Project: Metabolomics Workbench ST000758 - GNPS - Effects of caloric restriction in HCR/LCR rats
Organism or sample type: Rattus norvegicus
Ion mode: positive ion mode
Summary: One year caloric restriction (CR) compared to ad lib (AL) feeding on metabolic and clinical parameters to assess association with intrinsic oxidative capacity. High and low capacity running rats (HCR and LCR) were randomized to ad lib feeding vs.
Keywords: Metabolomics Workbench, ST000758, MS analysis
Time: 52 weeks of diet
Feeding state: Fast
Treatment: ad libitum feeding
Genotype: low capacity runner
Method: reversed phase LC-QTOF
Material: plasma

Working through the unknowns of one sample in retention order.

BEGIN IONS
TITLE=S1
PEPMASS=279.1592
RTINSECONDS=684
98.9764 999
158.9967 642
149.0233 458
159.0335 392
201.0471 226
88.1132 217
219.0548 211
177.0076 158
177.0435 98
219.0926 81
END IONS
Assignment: Reads as calcium adduct ion (CaC10H27N2O4+).

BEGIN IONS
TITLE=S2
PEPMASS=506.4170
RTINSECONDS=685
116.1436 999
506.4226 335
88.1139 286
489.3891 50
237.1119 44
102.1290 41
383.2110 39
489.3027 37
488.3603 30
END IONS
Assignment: Low-mass fragments fit 116.1436 C7H18N+. Ranked ion formulas (unconfirmed): C31H56NO4+ 0.34. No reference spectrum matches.

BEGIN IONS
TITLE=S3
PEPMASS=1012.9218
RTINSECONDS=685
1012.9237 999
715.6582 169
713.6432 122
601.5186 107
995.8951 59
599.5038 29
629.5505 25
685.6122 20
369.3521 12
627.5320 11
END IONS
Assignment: The ion is C65H122NO6+. Class: Glycerolipids.
Fragment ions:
  1012.9237 = precursor
  713.6432 = C47H85O4+
  685.6122 = C45H81O4+
  629.5505 = C41H73O4+
  601.5186 = C39H69O4+
  599.5038 = C39H67O4+
  369.3521 = C27H45+

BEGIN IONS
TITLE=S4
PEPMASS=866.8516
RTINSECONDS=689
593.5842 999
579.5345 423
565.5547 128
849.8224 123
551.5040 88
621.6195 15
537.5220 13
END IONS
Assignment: Best ion formula, uncertain: C55H112NO5+. This scan alone may not settle the call.

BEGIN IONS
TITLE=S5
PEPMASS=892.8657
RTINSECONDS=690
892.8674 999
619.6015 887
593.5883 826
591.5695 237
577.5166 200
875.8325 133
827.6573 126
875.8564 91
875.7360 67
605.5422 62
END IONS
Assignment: Best ion formula, uncertain: C57H114NO5+.
Fragment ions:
  892.8674 = precursor
  619.6015 = C41H79O3+
  593.5883 = C39H77O3+

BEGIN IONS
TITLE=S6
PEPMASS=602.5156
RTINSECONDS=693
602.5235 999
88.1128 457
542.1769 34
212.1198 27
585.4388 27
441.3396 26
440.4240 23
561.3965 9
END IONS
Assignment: Low-mass fragments fit 88.1128 C5H14N+. Ranked ion formulas (unconfirmed): C38H68NO4+ 0.09. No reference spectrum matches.

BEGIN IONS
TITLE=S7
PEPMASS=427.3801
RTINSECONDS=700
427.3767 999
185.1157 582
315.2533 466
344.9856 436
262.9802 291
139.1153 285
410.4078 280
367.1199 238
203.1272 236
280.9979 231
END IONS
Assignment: No formula scored well. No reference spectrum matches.

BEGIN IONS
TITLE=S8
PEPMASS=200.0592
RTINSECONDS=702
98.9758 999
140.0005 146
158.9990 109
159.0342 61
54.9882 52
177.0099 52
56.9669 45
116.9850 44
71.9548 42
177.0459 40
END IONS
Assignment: Reads as calcium adduct ion (CaC7H14NO3+).

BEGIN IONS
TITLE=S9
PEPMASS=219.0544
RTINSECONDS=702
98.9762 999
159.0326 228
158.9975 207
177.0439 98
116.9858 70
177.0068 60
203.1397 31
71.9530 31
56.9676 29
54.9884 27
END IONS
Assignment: Likely metal adduct ion.

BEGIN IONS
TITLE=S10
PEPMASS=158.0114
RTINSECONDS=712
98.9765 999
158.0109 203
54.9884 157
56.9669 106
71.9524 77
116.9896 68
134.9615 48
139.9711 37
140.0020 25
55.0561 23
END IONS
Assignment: Likely inorganic or metal-containing ion.

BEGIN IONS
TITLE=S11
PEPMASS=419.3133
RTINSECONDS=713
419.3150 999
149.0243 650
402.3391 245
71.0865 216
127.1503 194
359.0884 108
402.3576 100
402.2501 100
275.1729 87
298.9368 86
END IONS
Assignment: The ion is C26H43O4+. This scan alone may not settle the call.

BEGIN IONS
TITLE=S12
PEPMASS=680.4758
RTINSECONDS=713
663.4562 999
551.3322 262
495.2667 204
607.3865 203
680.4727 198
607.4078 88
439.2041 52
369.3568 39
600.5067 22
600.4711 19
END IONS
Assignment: Likely Tris(2,4-di-tert-butylphenyl)phosphate, CC(C)(C)c1ccc(OP(=O)(Oc2ccc(C(C)(C)C)cc2C(C)(C)C)Oc2ccc(C(C)(C)C)cc2C(C)(C)C)c(C(C)(C)C)c1 or a close isomer (C42H63O4P, [M+NH4]+). Class: Organic phosphoric acids and derivatives.
Ranked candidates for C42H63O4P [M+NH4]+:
  0.36 Tris(2,4-di-tert-butylphenyl)phosphate, CC(C)(C)c1ccc(OP(=O)(Oc2ccc(C(C)(C)C)cc2C(C)(C)C)Oc2ccc(C(C)(C)C)cc2C(C)(C)C)c(C(C)(C)C)c1
  0.04 tris(3,5-ditert-butylphenyl) phosphate, CC(C)(C)c1cc(OP(=O)(Oc2cc(C(C)(C)C)cc(C(C)(C)C)c2)Oc2cc(C(C)(C)C)cc(C(C)(C)C)c2)cc(C(C)(C)C)c1
  0.60 something else
Fragment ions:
  663.4562 = C42H64O4P+
  551.3322 = C34H48O4P+
  495.2667 = C30H40O4P+
  439.2041 = C26H32O4P+

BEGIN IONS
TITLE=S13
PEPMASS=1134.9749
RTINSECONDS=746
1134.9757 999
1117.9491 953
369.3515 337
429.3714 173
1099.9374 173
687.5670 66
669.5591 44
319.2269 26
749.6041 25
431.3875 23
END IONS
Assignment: Best ion formula, uncertain: C71H133KNO6+. This ion alone may not settle the call.
Fragment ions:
  1134.9757 = precursor
  1117.9491 = C71H130KO6+
  1099.9374 = C71H128KO5+
  669.5591 = C42H78KO3+
  369.3515 = C27H45+

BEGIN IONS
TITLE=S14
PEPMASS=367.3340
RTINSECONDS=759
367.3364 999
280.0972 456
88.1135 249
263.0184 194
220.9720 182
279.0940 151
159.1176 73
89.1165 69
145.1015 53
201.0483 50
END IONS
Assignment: Low-mass fragments fit 159.1176 C12H15+, 145.1015 C11H13+. No formula scored well. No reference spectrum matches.

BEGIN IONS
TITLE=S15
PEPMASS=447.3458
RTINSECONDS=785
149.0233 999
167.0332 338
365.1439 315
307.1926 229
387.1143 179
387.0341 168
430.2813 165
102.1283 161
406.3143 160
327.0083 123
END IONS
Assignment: Low-mass fragments fit 102.1283 C6H16N+. No formula scored well. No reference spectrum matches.
